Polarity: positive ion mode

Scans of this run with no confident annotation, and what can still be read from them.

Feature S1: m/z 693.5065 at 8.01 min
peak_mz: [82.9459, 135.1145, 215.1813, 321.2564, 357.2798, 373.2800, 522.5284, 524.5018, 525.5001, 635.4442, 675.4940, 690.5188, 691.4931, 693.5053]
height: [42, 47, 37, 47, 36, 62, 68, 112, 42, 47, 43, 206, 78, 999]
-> Composition C42H70NaO6+; not identified further. This ion alone may not settle the call.

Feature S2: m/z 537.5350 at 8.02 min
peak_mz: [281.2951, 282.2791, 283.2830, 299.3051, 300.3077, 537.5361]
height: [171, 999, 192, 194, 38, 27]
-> [M+H]+ of C34H68N2O2; a weak lead is N-[2-(hexadecanoylamino)ethyl]hexadecanamide, CCCCCCCCCCCCCCCC(=O)NCCNC(=O)CCCCCCCCCCCCCCC or something close to it. Likely class: Fatty Acyls.
Peaks: m/z 537.5361 precursor; m/z 299.3051 C18H39N2O+; m/z 282.2791 C18H36NO+; m/z 281.2951 C18H37N2+
Structure candidates for C34H68N2O2 [M+H]+, most likely first: N-[2-(hexadecanoylamino)ethyl]hexadecanamide, CCCCCCCCCCCCCCCC(=O)NCCNC(=O)CCCCCCCCCCCCCCC: 0.68; not listed: 0.32

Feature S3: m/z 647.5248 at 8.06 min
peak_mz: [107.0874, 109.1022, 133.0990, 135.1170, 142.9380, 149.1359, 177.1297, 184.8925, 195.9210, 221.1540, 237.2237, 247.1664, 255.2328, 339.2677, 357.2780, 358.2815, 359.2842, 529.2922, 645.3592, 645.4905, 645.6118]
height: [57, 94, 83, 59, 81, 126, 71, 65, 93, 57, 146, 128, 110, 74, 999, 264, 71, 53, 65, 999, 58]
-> Tentative composition C40H71O6+. Some main peaks are unassigned, so the spectrum may be mixed.

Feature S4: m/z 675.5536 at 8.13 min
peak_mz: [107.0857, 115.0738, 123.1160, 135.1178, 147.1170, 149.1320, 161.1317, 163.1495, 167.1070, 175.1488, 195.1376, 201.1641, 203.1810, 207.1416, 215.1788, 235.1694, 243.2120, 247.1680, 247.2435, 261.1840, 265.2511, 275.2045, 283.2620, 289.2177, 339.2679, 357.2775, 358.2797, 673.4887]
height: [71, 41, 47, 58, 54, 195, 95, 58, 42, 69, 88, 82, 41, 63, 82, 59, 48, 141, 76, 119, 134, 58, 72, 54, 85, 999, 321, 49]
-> Ion C42H75O6+, likely [M+H]+ of C42H74O6; structure open. Likely class: Steroids and steroid derivatives. A better scan would help confirm this.
Peaks: m/z 357.2775 C24H37O2+; m/z 339.2679 C24H35O+; m/z 289.2177 C19H29O2+; m/z 283.2620 C18H35O2+; m/z 261.1840 C17H25O2+; m/z 247.2435 C18H31+; m/z 243.2120 C18H27+; m/z 235.1694 C15H23O2+; m/z 215.1788 C16H23+; m/z 201.1641 C15H21+; m/z 195.1376 C12H19O2+; m/z 175.1488 C13H19+; m/z 167.1070 C10H15O2+; m/z 149.1320 C11H17+; m/z 147.1170 C11H15+; m/z 135.1178 C10H15+; m/z 107.0857 C8H11+
Structure candidates for C42H74O6 [M+H]+, most likely first: CCCCCCC(O)CCCCCCCCCCC(=O)OC1CCC2(C)C(CCC3C2CC(O)C2(C)C(C(C)CCC(=O)O)CCC32)C1 (in silico): 0.07; CCCCCCC(O)CCCCCCCCCCC(=O)OC1CCC2(C)C(C1)CC(O)C1C2CCC2(C)C(C(C)CCC(=O)O)CCC12 (in silico): 0.05; not listed: 0.88

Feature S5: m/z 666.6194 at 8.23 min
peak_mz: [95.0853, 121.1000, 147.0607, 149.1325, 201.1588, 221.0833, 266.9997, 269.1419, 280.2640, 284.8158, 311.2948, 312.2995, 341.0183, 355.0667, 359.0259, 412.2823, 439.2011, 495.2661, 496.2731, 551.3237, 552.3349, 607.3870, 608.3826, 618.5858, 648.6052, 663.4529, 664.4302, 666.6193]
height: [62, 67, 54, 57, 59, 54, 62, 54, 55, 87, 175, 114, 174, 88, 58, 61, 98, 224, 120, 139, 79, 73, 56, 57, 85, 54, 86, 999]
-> Fragments with one fitting formula: 149.1325 C11H17+, 95.0853 C7H11+.

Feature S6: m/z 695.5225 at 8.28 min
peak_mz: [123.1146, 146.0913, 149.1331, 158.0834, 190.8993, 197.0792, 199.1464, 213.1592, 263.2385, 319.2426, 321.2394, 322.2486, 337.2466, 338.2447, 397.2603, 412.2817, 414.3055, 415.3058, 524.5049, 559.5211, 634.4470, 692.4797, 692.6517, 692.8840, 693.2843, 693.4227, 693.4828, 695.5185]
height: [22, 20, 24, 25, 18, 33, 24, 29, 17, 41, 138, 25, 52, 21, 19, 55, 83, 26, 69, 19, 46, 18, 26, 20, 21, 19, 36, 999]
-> Tentative composition C42H72NaO6+. A better scan would help confirm this.

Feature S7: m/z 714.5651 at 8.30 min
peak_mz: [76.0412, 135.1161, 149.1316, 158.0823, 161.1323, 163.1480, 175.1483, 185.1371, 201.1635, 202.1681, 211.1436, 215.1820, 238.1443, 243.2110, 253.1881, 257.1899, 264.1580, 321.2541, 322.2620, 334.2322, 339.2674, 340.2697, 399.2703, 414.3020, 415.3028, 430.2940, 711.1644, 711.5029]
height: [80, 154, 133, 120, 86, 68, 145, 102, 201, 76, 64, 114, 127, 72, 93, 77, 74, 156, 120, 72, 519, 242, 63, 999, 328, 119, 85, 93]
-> Ion C44H76NO6+, likely [M+H]+ of C44H75NO6; structure open. A better scan would help confirm this.
Peaks: m/z 430.2940 C26H40NO4+; m/z 414.3020 C26H40NO3+; m/z 339.2674 C24H35O+; m/z 257.1899 C18H25O+; m/z 243.2110 C18H27+; m/z 238.1443 C13H20NO3+; m/z 201.1635 C15H21+; m/z 175.1483 C13H19+; m/z 163.1480 C12H19+; m/z 161.1323 C12H17+; m/z 158.0823 C7H12NO3+; m/z 135.1161 C10H15+
Structure candidates for C44H75NO6 [M+H]+, most likely first: CCCCCCC(O)CC=CCCCCCCCC(=O)OC1CCC2(C)C(CCC3C2CCC2(C)C(C(C)CCC(=O)NCC(=O)O)CCC32)C1 (in silico): 0.11; CCCCCCC(O)CC=CCCCCCCCC(=O)OC1CC2C(CCC3CCCCC32C)C2CCC(C(C)CCC(=O)NCC(=O)O)C12C (in silico): 0.04; not listed: 0.85

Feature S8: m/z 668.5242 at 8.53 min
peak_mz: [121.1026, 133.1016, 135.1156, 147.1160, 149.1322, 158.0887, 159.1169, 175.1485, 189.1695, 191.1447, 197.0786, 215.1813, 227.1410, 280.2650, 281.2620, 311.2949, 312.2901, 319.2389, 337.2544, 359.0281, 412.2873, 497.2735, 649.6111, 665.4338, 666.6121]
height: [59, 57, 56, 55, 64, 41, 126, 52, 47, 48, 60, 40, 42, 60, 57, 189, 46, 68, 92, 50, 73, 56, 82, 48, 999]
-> Tentative composition C42H70NO5+. Some main peaks are unassigned, so the spectrum may be mixed.

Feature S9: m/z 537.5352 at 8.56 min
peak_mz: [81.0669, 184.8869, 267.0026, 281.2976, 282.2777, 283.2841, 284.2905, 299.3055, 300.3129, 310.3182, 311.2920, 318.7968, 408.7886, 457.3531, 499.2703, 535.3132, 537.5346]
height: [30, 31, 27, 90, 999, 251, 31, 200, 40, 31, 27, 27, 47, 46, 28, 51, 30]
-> Tentative composition C34H69N2O2+. A better scan would help confirm this.

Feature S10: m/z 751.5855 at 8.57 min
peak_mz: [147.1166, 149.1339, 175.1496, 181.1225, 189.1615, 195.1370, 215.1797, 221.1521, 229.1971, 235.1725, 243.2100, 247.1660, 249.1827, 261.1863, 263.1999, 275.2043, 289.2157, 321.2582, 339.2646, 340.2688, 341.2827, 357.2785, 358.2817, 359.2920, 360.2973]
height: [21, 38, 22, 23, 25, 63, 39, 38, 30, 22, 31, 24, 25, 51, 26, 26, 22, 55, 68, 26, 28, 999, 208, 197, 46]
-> Composition C48H79O6+; not identified further. Likely class: Steroids and steroid derivatives. A better scan would help confirm this.
Peaks: m/z 357.2785 C24H37O2+; m/z 321.2582 C24H33+; m/z 261.1863 C17H25O2+

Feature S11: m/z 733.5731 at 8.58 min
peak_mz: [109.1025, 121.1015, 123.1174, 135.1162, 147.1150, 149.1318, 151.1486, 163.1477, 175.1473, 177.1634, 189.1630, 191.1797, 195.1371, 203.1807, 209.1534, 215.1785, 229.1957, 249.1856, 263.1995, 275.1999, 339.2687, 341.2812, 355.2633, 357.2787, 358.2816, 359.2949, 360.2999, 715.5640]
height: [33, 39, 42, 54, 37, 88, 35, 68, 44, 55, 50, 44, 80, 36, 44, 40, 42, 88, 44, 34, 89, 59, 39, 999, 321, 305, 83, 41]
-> Tentative composition C48H77O5+.
Peaks: m/z 715.5640 C48H75O4+ (H2O lost); m/z 359.2949 C24H39O2+; m/z 357.2787 C24H37O2+; m/z 339.2687 C24H35O+; m/z 263.1995 C17H27O2+; m/z 249.1856 C16H25O2+; m/z 229.1957 C17H25+; m/z 209.1534 C13H21O2+; m/z 195.1371 C12H19O2+; m/z 191.1797 C14H23+; m/z 189.1630 C14H21+; m/z 177.1634 C13H21+; m/z 163.1477 C12H19+; m/z 149.1318 C11H17+; m/z 135.1162 C10H15+; m/z 123.1174 C9H15+
Structure candidates, most likely first: CCC=CCC=CCC=CCC=CCC=CCCCCCCCC(=O)OC1CCC2(C)C(CCC3C2CC(O)C2(C)C(C(C)CCC(=O)O)CCC32)C1 as [M+H]+: 0.09; CC(CCC(=O)O)C1CCC2C3CCC4CC(OC(=O)CCC(C)C5CCC6C7CCC8CC(O)CCC8(C)C7CC(O)C56C)CCC4(C)C3CCC12C as [M+H-H2O]+: 0.08; CC(CCC(=O)OC1CCC2(C)C(C1)CC(O)C1C2CCC2(C)C(C(C)CCC(=O)O)CCC12)C1CCC2C3C(O)CC4CCCCC4(C)C3CCC12C as [M+H-H2O]+: 0.05; CC(CCC(=O)OC1CCC2(C)C(CCC3C2CC(O)C2(C)C(C(C)CCC(=O)O)CCC32)C1)C1CCC2C3CCC4CC(O)CCC4(C)C3CCC12C as [M+H-H2O]+: 0.05; CC(CCC(=O)OC1CCC2(C)C(C1)CC(O)C1C2CCC2(C)C(C(C)CCC(=O)O)CCC12)C1CCC2C3CCC4CC(O)CCC4(C)C3CCC12C as [M+H-H2O]+ (in silico): 0.04; not listed: 0.69

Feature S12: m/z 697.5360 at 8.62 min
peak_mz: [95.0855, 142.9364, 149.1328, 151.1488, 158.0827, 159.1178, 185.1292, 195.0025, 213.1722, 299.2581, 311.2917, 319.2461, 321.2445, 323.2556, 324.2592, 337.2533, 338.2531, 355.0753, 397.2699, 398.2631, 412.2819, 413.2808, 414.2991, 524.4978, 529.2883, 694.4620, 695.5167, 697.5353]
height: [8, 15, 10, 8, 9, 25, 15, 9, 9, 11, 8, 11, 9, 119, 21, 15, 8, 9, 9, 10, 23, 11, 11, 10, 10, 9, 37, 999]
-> Ion C42H74NaO6+, likely [M+Na]+ of C42H74O6; structure open. Likely class: Steroids and steroid derivatives. A better scan would help confirm this.
Peaks: m/z 697.5353 precursor; m/z 397.2699 C24H38NaO3+; m/z 337.2533 C24H33O+; m/z 323.2556 C18H36NaO3+; m/z 321.2445 C20H33O3+; m/z 299.2581 C18H35O3+; m/z 159.1178 C12H15+; m/z 151.1488 C11H19+; m/z 149.1328 C11H17+; m/z 95.0855 C7H11+
Structure candidates for C42H74O6 [M+Na]+, most likely first: CCCCCCC(O)CCCCCCCCCCC(=O)OC1CCC2(C)C(CCC3C2CC(O)C2(C)C(C(C)CCC(=O)O)CCC32)C1 (in silico): 0.10; CCCCCCC(O)CCCCCCCCCCC(=O)OC1CCC2(C)C(C1)CC(O)C1C2CCC2(C)C(C(C)CCC(=O)O)CCC12 (in silico): 0.03; not listed: 0.87

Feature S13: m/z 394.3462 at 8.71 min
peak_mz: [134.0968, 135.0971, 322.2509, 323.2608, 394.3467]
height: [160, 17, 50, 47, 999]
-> Likely DODPA, CC(C)(C)CC(C)(C)c1ccc(Nc2ccc(C(C)(C)CC(C)(C)C)cc2)cc1 (C28H43N, [M+H]+). Likely class: Benzene and substituted derivatives.
Peaks: m/z 394.3467 precursor; m/z 323.2608 C23H33N+•; m/z 134.0968 C9H12N+
Structure candidates for C28H43N [M+H]+, most likely first: DODPA, CC(C)(C)CC(C)(C)c1ccc(Nc2ccc(C(C)(C)CC(C)(C)C)cc2)cc1: 0.71; CCCCCC(C)(C)c1ccc(Nc2ccc(C(C)(C)CCCCC)cc2)cc1: 0.12; CCC(C)(C)C(C)(C)c1ccc(Nc2ccc(C(C)(C)C(C)(C)CC)cc2)cc1: 0.04; not listed: 0.13

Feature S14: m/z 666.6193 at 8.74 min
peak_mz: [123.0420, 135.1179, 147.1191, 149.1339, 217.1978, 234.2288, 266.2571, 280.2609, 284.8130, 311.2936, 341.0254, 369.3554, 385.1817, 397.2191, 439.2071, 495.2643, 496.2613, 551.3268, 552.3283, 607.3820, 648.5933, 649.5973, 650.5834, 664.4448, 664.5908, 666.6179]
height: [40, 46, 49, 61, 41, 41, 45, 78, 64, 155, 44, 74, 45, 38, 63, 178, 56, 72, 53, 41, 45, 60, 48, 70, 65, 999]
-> Tentative composition C45H80NO2+.

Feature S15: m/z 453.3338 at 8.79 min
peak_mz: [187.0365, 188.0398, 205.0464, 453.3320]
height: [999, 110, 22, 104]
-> Tentative composition C28H46NaO3+.
Peaks: m/z 453.3320 precursor; m/z 187.0365 C9H8NaO3+
Structure candidates for C28H46O3 [M+Na]+, most likely first: Cc1c(O)cc2c(c1C=O)OC(C)(CCCC(C)CCCC(C)CCCC(C)C)CC2: 0.11; Cc1cc(O)c(C=O)c2c1OC(C)(CCCC(C)CCCC(C)CCCC(C)C)CC2: 0.10; CC(=O)c1c(O)ccc2c1OC(C)(CCCC(C)CCCC(C)CCCC(C)C)CC2: 0.06; CC(=O)c1cc2c(cc1O)OC(C)(CCCC(C)CCCC(C)CCCC(C)C)CC2: 0.04; not listed: 0.69
